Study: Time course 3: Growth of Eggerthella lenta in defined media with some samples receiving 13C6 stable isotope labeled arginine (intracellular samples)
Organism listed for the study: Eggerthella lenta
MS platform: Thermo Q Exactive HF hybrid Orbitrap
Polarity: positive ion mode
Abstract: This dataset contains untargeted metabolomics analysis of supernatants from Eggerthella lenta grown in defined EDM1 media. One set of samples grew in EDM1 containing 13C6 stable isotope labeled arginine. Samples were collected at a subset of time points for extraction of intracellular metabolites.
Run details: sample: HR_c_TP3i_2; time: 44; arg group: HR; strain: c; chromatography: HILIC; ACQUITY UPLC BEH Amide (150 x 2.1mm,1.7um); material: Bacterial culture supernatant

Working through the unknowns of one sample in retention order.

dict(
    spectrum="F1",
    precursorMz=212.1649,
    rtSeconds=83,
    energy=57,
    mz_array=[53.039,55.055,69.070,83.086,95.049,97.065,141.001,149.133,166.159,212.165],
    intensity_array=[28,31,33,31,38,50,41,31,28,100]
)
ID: Likely formula C12H23NO3 ([M+H-H2O]+, ion C12H22NO2+). Another ion of the same compound would help confirm this. (p = 0.87).
Annotated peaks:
  53.039: C4H5+ loss of C8H17NO2
  55.055: C4H7+ loss of C8H15NO2
  69.070: C5H9+ loss of C7H13NO2
  83.086: C6H11+ loss of C6H11NO2
  95.049: C6H7O+ loss of C6H15NO
  97.065: C6H9O+ loss of C6H13NO
  149.133: C11H17+ loss of CH5NO2
  166.159: C11H20N+ loss of CH2O2
  212.165: C12H22NO2+ precursor

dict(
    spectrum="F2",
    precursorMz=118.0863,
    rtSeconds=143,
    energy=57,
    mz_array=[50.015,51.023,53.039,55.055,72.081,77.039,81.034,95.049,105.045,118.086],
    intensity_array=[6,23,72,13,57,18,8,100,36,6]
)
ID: Ion formula C5H12NO2+; adduct and structure open. (p = 1.00) The spectrum may be mixed.
Annotated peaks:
  51.023: C4H3+ loss of CH9NO2
  53.039: C4H5+ loss of CH7NO2
  55.055: C4H7+ loss of CH5NO2
  72.081: C4H10N+ loss of CH2O2
  118.086: C5H12NO2+ precursor

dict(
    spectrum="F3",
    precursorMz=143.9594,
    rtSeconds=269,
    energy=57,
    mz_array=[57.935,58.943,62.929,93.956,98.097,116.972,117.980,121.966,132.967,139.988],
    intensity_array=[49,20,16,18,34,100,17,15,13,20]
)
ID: Reads as inorganic or metal-containing ion. (p = 0.80)

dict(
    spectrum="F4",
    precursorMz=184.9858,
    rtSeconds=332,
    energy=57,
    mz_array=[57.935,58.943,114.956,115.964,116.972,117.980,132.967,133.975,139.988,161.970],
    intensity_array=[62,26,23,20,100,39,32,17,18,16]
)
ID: Reads as inorganic or metal-containing ion. (p = 0.80)

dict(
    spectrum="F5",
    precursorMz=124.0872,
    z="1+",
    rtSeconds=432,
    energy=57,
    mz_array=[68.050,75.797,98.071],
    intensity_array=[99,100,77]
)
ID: Ion formula C6H10N3+; adduct and structure open. (p = 0.96).
Annotated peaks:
  68.050: C4H6N+ loss of C2H4N2
  98.071: C4H8N3+ loss of C2H2

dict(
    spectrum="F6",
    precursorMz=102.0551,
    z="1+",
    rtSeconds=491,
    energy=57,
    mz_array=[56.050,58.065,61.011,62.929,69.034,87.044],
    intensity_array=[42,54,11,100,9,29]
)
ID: Ion formula C4H8NO2+; adduct and structure open.

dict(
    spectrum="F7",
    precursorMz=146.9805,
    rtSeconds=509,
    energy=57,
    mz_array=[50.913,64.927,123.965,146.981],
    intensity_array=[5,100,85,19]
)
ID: Reads as inorganic or metal-containing ion. A better scan would help confirm this. (p = 0.78)

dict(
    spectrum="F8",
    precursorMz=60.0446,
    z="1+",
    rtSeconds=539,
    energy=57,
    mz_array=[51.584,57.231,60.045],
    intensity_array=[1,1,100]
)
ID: Ion formula probably C2H6NO+. Possibly formed in the source.

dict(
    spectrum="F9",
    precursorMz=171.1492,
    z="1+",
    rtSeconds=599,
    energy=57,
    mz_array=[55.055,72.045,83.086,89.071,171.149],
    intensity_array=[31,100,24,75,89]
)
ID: Likely formula C9H18N2O ([M+H]+, ion C9H19N2O+). (p = 0.90).
Ranked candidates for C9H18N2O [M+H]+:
  3-Cyclohexyl-1,1-dimethylurea, CN(C)C(=O)NC1CCCCC1 (0.28)
  other (0.72)
Annotated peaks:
  55.055: C4H7+ loss of C5H12N2O
  72.045: C3H6NO+ loss of C6H13N
  83.086: C6H11+ loss of C3H8N2O
  89.071: C3H9N2O+ loss of C6H10
  171.149: C9H19N2O+ precursor
